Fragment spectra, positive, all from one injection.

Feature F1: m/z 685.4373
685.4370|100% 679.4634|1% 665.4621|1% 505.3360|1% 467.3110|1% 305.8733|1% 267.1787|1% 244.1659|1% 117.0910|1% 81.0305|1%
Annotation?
Ion formula probably C42H63NaO4P+. Another ion of the same compound would help confirm this. Retention 10.3 min.

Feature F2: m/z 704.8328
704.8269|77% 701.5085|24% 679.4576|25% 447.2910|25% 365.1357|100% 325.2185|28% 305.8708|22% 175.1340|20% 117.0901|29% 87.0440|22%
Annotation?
Fragments with one fitting formula: 87.0440 C4H7O2+. Retention 10.5 min.

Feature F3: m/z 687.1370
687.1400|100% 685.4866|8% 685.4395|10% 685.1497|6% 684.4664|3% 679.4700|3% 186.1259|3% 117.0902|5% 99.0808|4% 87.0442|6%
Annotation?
Fragments with one fitting formula: 99.0808 C6H11O+, 87.0442 C4H7O2+. Retention 10.2 min.

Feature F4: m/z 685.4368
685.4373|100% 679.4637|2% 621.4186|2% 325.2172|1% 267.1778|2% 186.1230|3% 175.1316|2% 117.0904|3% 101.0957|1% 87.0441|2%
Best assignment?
Ion formula probably C42H63NaO4P+. Another ion of the same compound would help confirm this. Retention 10.3 min.

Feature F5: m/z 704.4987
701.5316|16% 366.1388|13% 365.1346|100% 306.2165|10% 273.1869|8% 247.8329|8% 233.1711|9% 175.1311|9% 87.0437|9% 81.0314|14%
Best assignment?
Fragments with one fitting formula: 87.0437 C4H7O2+. Retention 10.5 min.

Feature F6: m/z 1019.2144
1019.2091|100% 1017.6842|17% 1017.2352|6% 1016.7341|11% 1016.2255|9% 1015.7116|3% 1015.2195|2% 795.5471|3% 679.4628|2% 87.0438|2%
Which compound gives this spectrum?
Fragments with one fitting formula: 87.0438 C4H7O2+. Retention 10.3 min.

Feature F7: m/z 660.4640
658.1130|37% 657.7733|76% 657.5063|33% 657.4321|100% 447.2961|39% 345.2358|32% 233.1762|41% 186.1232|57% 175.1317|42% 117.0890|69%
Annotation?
No annotation. Retention 10.0 min.

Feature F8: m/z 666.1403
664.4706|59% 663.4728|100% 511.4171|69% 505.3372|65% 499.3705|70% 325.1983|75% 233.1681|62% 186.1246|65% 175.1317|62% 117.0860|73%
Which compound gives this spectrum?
Likely inorganic or metal-containing ion. A better scan would help confirm this. Estimated probability 0.78. Retention 9.9 min.

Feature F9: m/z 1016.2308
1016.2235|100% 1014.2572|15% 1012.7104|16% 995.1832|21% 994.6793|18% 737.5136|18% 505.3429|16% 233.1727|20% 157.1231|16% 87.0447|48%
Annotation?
Fragments with one fitting formula: 87.0447 C4H7O2+. Retention 10.2 min.

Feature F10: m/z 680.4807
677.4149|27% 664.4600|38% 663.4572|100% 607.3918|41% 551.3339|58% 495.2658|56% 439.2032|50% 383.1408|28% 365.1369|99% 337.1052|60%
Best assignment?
Ion formula probably C42H67NO4P+. Retention 10.3 min.

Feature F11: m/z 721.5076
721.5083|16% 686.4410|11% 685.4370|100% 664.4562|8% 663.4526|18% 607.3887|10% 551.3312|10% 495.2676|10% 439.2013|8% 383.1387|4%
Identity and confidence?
Ion formula probably C44H70N2O4P+. Another ion of the same compound would help confirm this. Much of the strong signal is not assigned to this ion. Retention 10.3 min.

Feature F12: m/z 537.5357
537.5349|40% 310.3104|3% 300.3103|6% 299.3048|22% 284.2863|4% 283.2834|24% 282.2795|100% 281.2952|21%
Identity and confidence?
Tentatively N-[2-(hexadecanoylamino)ethyl]hexadecanamide, CCCCCCCCCCCCCCCC(=O)NCCNC(=O)CCCCCCCCCCCCCCC or a related isomer (C34H68N2O2, [M+H]+). Likely class: Fatty Acyls. Estimated probability 0.68. Retention 10.4 min.
Ranked candidates for C34H68N2O2 [M+H]+: N-[2-(hexadecanoylamino)ethyl]hexadecanamide, CCCCCCCCCCCCCCCC(=O)NCCNC(=O)CCCCCCCCCCCCCCC (68%); something else (32%)
Peak assignments: 281.2952 = C18H37N2+; 282.2795 = C18H36NO+; 299.3048 = C18H39N2O+; 537.5349 = precursor

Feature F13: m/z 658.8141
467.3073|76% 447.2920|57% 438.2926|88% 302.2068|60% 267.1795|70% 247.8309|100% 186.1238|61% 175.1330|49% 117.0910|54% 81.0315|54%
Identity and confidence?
No confident match or formula. Retention 10.1 min.

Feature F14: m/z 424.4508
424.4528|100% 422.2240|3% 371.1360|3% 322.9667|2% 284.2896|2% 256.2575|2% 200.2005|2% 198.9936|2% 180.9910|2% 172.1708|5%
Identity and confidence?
Ion formula probably C28H58NO+. Retention 10.0 min.

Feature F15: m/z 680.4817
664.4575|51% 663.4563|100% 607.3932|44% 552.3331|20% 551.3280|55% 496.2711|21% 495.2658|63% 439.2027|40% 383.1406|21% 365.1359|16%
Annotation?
[M+NH4]+ of C42H63O4P, probably Tris(2,4-di-tert-butylphenyl)phosphate, CC(C)(C)c1ccc(OP(=O)(Oc2ccc(C(C)(C)C)cc2C(C)(C)C)Oc2ccc(C(C)(C)C)cc2C(C)(C)C)c(C(C)(C)C)c1. Likely class: Organic phosphoric acids and derivatives. Estimated probability 0.77. Retention 10.3 min.
Ranked candidates for C42H63O4P [M+NH4]+: Tris(2,4-di-tert-butylphenyl)phosphate, CC(C)(C)c1ccc(OP(=O)(Oc2ccc(C(C)(C)C)cc2C(C)(C)C)Oc2ccc(C(C)(C)C)cc2C(C)(C)C)c(C(C)(C)C)c1 (77%); something else (23%)
Peak assignments: 383.1406 = C22H24O4P+; 439.2027 = C26H32O4P+; 495.2658 = C30H40O4P+; 551.3280 = C34H48O4P+; 607.3932 = C38H56O4P+ loss of C4H11N; 663.4563 = C42H64O4P+ loss of NH3; 664.4575 = C42H65O4P+•

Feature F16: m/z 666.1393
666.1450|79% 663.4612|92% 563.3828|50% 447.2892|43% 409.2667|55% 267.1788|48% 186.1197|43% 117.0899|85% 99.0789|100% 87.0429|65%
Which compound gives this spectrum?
Likely inorganic or metal-containing ion. A better scan would help confirm this. Estimated probability 0.78. Retention 10.0 min.

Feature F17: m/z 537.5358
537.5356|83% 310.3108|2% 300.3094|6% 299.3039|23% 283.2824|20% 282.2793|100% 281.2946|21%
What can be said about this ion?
Tentatively N-[2-(hexadecanoylamino)ethyl]hexadecanamide, CCCCCCCCCCCCCCCC(=O)NCCNC(=O)CCCCCCCCCCCCCCC or a related isomer (C34H68N2O2, [M+H]+). Likely class: Fatty Acyls. Estimated probability 0.68. Retention 10.5 min.
Ranked candidates for C34H68N2O2 [M+H]+: N-[2-(hexadecanoylamino)ethyl]hexadecanamide, CCCCCCCCCCCCCCCC(=O)NCCNC(=O)CCCCCCCCCCCCCCC (68%); something else (32%)
Peak assignments: 281.2946 = C18H37N2+; 282.2793 = C18H36NO+; 299.3039 = C18H39N2O+; 537.5356 = precursor

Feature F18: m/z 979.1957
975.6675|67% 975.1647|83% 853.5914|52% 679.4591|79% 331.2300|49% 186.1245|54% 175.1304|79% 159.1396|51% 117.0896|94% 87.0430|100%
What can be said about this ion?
Fragments with one fitting formula: 87.0430 C4H7O2+. Retention 10.0 min.

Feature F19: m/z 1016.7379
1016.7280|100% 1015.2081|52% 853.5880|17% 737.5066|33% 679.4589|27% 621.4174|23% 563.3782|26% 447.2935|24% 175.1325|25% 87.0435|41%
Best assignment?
Fragments with one fitting formula: 87.0435 C4H7O2+. Retention 10.3 min.

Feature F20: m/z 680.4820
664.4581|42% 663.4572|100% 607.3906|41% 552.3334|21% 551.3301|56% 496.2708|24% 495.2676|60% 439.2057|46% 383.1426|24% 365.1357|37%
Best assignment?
Ion formula probably C42H67NO4P+. Retention 10.3 min.

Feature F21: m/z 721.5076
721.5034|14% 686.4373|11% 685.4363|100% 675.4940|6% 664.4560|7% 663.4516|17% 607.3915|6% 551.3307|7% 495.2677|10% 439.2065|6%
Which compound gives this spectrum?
Ion formula probably C44H70N2O4P+. Another ion of the same compound would help confirm this. Much of the strong signal is not assigned to this ion. Retention 10.3 min.

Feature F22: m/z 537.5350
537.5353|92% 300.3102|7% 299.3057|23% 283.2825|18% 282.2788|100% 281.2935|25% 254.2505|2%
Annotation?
Tentatively N-[2-(hexadecanoylamino)ethyl]hexadecanamide, CCCCCCCCCCCCCCCC(=O)NCCNC(=O)CCCCCCCCCCCCCCC or a related isomer (C34H68N2O2, [M+H]+). Likely class: Fatty Acyls. Estimated probability 0.68. Retention 10.5 min.
Ranked candidates for C34H68N2O2 [M+H]+: N-[2-(hexadecanoylamino)ethyl]hexadecanamide, CCCCCCCCCCCCCCCC(=O)NCCNC(=O)CCCCCCCCCCCCCCC (68%); something else (32%)
Peak assignments: 281.2935 = C18H37N2+; 282.2788 = C18H36NO+; 299.3057 = C18H39N2O+; 537.5353 = precursor

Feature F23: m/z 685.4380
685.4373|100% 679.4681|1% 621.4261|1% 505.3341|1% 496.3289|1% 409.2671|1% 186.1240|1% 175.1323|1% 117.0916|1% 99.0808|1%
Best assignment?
Ion formula probably C42H63NaO4P+. Another ion of the same compound would help confirm this. Retention 10.3 min.

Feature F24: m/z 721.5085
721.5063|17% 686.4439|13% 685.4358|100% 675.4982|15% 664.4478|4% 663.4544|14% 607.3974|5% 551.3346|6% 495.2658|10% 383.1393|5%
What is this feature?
Ion formula probably C44H70N2O4P+. Another ion of the same compound would help confirm this. Much of the strong signal is not assigned to this ion. Retention 10.3 min.

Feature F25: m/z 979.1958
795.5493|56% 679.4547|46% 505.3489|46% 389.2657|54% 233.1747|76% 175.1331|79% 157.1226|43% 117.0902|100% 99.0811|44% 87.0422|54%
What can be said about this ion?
Fragments with one fitting formula: 157.1226 C9H17O2+, 99.0811 C6H11O+. Retention 10.1 min.

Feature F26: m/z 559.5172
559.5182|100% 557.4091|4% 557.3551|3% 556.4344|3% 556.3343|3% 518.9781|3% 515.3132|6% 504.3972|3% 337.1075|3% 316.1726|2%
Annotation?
Ion formula C34H68N2NaO2+; adduct and structure open. Another ion of the same compound would help confirm this. Retention 10.4 min.

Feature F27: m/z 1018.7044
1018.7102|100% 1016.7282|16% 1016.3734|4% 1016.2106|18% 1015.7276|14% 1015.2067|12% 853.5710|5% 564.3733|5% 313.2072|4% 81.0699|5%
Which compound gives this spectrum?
Fragments with one fitting formula: 81.0699 C6H9+. Retention 10.2 min.

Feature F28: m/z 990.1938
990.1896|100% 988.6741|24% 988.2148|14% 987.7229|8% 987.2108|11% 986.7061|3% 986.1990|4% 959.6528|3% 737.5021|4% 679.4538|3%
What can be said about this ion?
Unassigned. Retention 9.9 min.

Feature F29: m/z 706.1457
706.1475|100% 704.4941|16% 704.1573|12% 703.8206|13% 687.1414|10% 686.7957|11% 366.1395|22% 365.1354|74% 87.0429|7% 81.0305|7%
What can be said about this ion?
Fragments with one fitting formula: 87.0429 C4H7O2+. Retention 10.4 min.

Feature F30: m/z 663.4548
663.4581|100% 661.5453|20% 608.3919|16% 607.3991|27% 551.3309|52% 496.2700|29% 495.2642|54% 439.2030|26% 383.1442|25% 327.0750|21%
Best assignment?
Not annotated. Retention 10.3 min.

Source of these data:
Species: Homo sapiens
MS platform: maXis
Sample metadata: material: feces
Project: Danone fermentation study
